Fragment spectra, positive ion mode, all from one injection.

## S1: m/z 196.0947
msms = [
    (131.973,9),
    (136.074,100,"C8H10NO+ loss of C2H4O2"),
    (137.058,44,"C8H9O2+ loss of C2H5NO"),
    (147.042,8,"C9H7O2+ loss of CH7NO"),
    (150.090,6,"C9H12NO+ loss of CH2O2"),
    (164.069,22,"C9H10NO2+ loss of CH4O"),
    (178.084,6,"C10H12NO2+ loss of H2O"),
    (178.120,6),
    (179.068,15,"C10H11O3+ loss of NH3"),
    (196.095,25,"C10H14NO3+ precursor")
]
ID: Tentatively Tyrosine methyl ester, COC(=O)C(N)Cc1ccc(O)cc1 (C10H13NO3, [M+H]+). Likely class: Carboxylic acids and derivatives. It comes off at 1.8 min.
Candidates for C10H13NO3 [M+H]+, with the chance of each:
  0.53 Tyrosine methyl ester, COC(=O)C(N)Cc1ccc(O)cc1
  0.03 methyl 2-amino-3-(2-hydroxyphenyl)propanoate, COC(=O)C(N)Cc1ccccc1O
  0.44 not listed

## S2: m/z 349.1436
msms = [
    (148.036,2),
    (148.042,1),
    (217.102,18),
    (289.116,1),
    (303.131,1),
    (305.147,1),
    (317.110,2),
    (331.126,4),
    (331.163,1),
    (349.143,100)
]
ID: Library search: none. Formula: undetermined. Neutral losses: C5H8O4 to 217.102. It comes off at 1.9 min.

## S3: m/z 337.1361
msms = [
    (277.116,5,"C14H17N2O4+ loss of C2H4O2"),
    (291.132,5),
    (293.145,3,"C15H21N2O4+ loss of CO2"),
    (301.116,5),
    (305.110,8,"C15H17N2O5+ loss of CH4O"),
    (319.088,4),
    (319.126,21,"C16H19N2O5+ loss of H2O"),
    (319.160,7),
    (320.107,4),
    (337.135,100,"C16H21N2O6+ precursor")
]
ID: Ion formula probably C16H21N2O6+. It comes off at 1.9 min.

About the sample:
Mass spectrometer: Orbitrap Fusion
Preparation in this study: Positive mode LC-MS/MS on an Orbitrap Fusion; MS2 acquisition.
Method: positive mode, MS2, Orbitrap Fusion
Data set: DOM Interlab-LCMS 2021 - lab20
